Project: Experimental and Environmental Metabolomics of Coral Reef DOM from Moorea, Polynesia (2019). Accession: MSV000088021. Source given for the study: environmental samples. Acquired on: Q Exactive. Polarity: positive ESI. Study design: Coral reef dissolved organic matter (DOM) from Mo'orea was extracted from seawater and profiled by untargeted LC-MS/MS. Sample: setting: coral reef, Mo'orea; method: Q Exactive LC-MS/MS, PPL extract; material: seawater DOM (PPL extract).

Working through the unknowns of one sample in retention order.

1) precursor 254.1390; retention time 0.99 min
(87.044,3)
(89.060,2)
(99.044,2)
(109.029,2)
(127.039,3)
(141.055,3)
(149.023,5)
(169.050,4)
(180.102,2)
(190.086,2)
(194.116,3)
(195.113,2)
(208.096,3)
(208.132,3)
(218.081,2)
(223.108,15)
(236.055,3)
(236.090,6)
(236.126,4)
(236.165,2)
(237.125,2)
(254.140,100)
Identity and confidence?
The ion is C13H20NO4+. Another ion of the same compound would help confirm this.

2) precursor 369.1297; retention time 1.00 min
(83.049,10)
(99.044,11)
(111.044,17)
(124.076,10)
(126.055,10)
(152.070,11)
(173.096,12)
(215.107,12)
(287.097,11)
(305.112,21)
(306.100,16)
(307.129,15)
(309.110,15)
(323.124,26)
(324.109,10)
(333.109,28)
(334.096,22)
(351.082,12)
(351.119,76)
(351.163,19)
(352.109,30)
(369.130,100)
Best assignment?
The ion is C16H21N2O8+. A better scan would help confirm this. Estimated probability 0.90.
Annotated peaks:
- m/z 83.049 C5H7O+
- m/z 99.044 C5H7O2+
- m/z 111.044 C6H7O2+
- m/z 124.076 C7H10NO+
- m/z 126.055 C6H8NO2+
- m/z 152.070 C8H10NO2+
- m/z 173.096 C12H13O+
- m/z 215.107 C14H15O2+
- m/z 305.112 C12H19NO8+•
- m/z 307.129 C15H19N2O5+ (loss of CH2O3)
- m/z 323.124 C15H19N2O6+ (loss of CH2O2)
- m/z 333.109 C16H17N2O6+ (loss of 2 H2O)
- m/z 351.119 C16H19N2O7+ (loss of H2O)
- m/z 369.130 C16H21N2O8+ precursor

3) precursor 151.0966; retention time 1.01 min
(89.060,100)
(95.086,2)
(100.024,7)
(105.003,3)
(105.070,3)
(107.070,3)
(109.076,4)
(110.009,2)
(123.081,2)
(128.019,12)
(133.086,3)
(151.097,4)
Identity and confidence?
Likely Triethylene glycol, OCCOCCOCCO (C6H14O4, [M+H]+). Class: Organooxygen compounds. Estimated probability 0.80.
Structure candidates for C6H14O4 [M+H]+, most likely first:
- Triethylene glycol, OCCOCCOCCO, p=80%
- none of these, p=20%
Annotated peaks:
- m/z 89.060 C4H9O2+ (piece *CCOCCO)
- m/z 151.097 C6H15O4+ precursor

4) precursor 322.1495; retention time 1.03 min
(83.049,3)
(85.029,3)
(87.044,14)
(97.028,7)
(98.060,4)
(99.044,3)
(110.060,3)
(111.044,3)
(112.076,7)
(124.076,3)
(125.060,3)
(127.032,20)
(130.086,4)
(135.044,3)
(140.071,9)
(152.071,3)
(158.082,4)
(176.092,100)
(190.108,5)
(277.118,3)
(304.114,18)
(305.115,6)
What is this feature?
Likely formula C13H23NO8 ([M+H]+, ion C13H24NO8+). Estimated probability 0.80.
Annotated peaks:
- m/z 87.044 C4H7O2+
- m/z 97.028 C5H5O2+
- m/z 112.076 C6H10NO+
- m/z 140.071 C7H10NO2+
- m/z 176.092 C7H14NO4+
- m/z 190.108 C8H16NO4+

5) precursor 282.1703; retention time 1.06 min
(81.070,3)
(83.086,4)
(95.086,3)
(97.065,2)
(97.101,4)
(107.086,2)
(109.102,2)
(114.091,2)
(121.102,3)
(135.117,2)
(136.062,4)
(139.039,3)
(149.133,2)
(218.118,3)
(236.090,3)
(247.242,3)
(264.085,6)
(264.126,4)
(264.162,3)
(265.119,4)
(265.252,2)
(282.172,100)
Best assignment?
Tentative composition C15H24NO4+. A better scan would help confirm this. Estimated probability 0.89.
Annotated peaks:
- m/z 81.070 C6H9+
- m/z 83.086 C6H11+
- m/z 95.086 C7H11+
- m/z 97.065 C6H9O+
- m/z 97.101 C7H13+
- m/z 107.086 C8H11+
- m/z 109.102 C8H13+
- m/z 114.091 C6H12NO+
- m/z 121.102 C9H13+
- m/z 135.117 C10H15+
- m/z 139.039 C7H7O3+
- m/z 149.133 C11H17+
- m/z 218.118 C13H16NO2+ (loss of C2H8O2)
- m/z 282.172 C15H24NO4+ precursor

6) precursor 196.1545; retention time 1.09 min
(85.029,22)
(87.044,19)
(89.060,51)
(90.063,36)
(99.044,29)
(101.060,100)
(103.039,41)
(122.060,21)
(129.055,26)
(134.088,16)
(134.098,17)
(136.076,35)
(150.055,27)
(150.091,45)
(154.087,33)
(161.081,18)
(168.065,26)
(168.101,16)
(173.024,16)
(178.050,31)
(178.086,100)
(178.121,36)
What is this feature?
Tentative composition C8H22NO4+. A better scan would help confirm this.

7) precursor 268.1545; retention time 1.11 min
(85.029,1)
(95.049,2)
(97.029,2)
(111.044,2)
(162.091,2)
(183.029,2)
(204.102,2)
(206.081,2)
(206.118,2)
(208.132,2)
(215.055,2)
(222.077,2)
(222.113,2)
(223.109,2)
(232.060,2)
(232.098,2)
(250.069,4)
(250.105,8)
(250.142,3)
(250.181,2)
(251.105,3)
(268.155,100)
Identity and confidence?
Likely formula C14H21NO4 ([M+H]+, ion C14H22NO4+).

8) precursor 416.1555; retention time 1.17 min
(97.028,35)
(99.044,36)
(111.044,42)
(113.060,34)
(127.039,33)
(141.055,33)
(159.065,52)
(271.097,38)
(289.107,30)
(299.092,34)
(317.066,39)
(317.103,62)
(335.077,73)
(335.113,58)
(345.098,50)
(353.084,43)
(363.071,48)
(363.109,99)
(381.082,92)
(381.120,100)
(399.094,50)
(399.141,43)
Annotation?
Likely formula C18H22O10 ([M+NH4]+, ion C18H26NO10+). Estimated probability 0.97.
Annotated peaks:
- m/z 97.028 C5H5O2+
- m/z 99.044 C5H7O2+
- m/z 111.044 C6H7O2+
- m/z 113.060 C6H9O2+
- m/z 127.039 C6H7O3+
- m/z 141.055 C7H9O3+
- m/z 159.065 C7H11O4+
- m/z 271.097 C16H15O4+
- m/z 289.107 C16H17O5+
- m/z 299.092 C17H15O5+
- m/z 317.066 C16H13O7+ (loss of C2H13NO3)
- m/z 317.103 C17H17O6+ (loss of CH9NO4)
- m/z 335.077 C16H15O8+ (loss of C2H11NO2)
- m/z 335.113 C17H19O7+ (loss of CH7NO3)
- m/z 345.098 C18H17O7+ (loss of H9NO3)
